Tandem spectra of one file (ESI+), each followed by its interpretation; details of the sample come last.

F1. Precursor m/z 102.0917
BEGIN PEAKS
Mz:53.003 | ab:22
Mz:58.066 | ab:10 | ann:C3H8N+ (loss of C2H4O)
Mz:59.050 | ab:100 | ann:C3H7O+ (loss of C2H5N)
Mz:60.045 | ab:16 | ann:C2H6NO+ (loss of C3H6)
Mz:60.053 | ab:7
Mz:61.029 | ab:33
Mz:72.081 | ab:5 | ann:C4H10N+ (loss of CH2O)
Mz:74.097 | ab:26 | ann:C4H12N+ (loss of CO)
Mz:84.081 | ab:4
Mz:92.021 | ab:2
Mz:102.092 | ab:8 | ann:C5H12NO+ (precursor)
END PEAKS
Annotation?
Ion formula probably C5H12NO+. Possibly formed in the source. Estimated probability 0.90. RT = 775 s

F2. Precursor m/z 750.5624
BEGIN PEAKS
Mz:60.081 | ab:3
Mz:86.097 | ab:17 | ann:C5H12N+
Mz:125.000 | ab:10 | ann:C2H6O4P+
Mz:184.073 | ab:100 | ann:C5H15NO4P+
Mz:750.566 | ab:11 | ann:C40H81NO9P+ (precursor)
END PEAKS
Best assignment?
Composition C40H81NO9P+; not identified further. Estimated probability 1.00. RT = 782 s

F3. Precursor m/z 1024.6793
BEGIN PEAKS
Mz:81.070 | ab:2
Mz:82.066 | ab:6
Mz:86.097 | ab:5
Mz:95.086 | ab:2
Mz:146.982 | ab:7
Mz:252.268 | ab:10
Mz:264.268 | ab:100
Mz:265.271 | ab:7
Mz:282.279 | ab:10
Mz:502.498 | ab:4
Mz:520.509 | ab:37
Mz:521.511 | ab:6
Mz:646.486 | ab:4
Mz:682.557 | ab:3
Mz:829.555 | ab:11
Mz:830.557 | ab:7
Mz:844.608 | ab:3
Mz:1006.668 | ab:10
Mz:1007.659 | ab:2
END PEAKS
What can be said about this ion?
Composition C52H98NO18+; not identified further. RT = 772 s

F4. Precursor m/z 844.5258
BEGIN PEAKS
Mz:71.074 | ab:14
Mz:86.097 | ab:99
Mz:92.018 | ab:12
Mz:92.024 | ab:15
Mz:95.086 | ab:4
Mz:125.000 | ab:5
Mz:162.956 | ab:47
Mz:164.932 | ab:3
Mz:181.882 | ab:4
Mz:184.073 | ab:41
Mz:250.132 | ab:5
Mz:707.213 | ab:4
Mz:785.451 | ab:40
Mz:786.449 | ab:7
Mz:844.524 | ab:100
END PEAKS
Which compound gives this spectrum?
By mass alone: 92.024 C4H2N3+, 86.097 C5H12N+. RT = 771 s

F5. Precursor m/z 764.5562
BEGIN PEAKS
Mz:60.082 | ab:4 | ann:C3H10N+
Mz:86.097 | ab:18 | ann:C5H12N+
Mz:125.000 | ab:11 | ann:C2H6O4P+
Mz:184.073 | ab:100 | ann:C5H15NO4P+
Mz:764.559 | ab:9 | ann:C44H79NO7P+ (precursor)
END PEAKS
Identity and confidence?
Probably PC O-36:6, C44H78NO7P, as [M+H]+. Estimated probability 0.89. RT = 781 s

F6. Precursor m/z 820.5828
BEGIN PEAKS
Mz:60.082 | ab:10 | ann:C3H10N+
Mz:71.074 | ab:3
Mz:86.097 | ab:38 | ann:C5H12N+
Mz:125.000 | ab:9 | ann:C2H6O4P+
Mz:139.015 | ab:21 | ann:C3H8O4P+
Mz:184.073 | ab:100 | ann:C5H15NO4P+
Mz:185.077 | ab:3
Mz:198.089 | ab:88 | ann:C6H17NO4P+
Mz:820.585 | ab:20 | ann:C47H83NO8P+ (precursor)
END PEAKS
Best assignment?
Ion formula probably C47H83NO8P+. Estimated probability 0.76. RT = 785 s

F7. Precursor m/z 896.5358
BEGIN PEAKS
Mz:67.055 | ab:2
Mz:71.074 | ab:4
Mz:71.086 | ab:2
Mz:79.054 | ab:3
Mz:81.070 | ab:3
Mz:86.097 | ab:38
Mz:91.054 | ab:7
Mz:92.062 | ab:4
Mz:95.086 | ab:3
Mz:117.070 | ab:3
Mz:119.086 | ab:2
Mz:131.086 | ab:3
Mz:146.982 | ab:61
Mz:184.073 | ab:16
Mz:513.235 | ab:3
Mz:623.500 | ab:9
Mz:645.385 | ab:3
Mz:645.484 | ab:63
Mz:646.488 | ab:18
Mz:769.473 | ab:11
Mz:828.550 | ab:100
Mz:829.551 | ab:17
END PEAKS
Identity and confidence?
By mass alone: 91.054 C7H7+, 86.097 C5H12N+. RT = 784 s

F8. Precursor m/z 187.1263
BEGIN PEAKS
Mz:55.055 | ab:3
Mz:83.086 | ab:23 | ann:C6H11+
Mz:84.960 | ab:16
Mz:88.022 | ab:100 | ann:C3H6NS+ (loss of C6H13N)
Mz:93.058 | ab:4
Mz:106.065 | ab:26
Mz:107.069 | ab:3
Mz:130.159 | ab:13
Mz:142.069 | ab:3
Mz:142.882 | ab:2
Mz:168.047 | ab:4
Mz:170.075 | ab:3
Mz:187.126 | ab:53 | ann:C9H19N2S+ (precursor)
END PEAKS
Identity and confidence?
[M+H]+ of C9H18N2S; a weak lead is 3-cyclohexyl-1,1-dimethylthiourea, CN(C)C(=S)NC1CCCCC1 or something close to it. Estimated probability 0.52. RT = 779 s.
Chance of each structure for C9H18N2S [M+H]+: 3-cyclohexyl-1,1-dimethylthiourea, CN(C)C(=S)NC1CCCCC1: 36%; something else: 64%

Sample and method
Species: Homo sapiens
Mass spectrometer: Q-Exactive MS
Study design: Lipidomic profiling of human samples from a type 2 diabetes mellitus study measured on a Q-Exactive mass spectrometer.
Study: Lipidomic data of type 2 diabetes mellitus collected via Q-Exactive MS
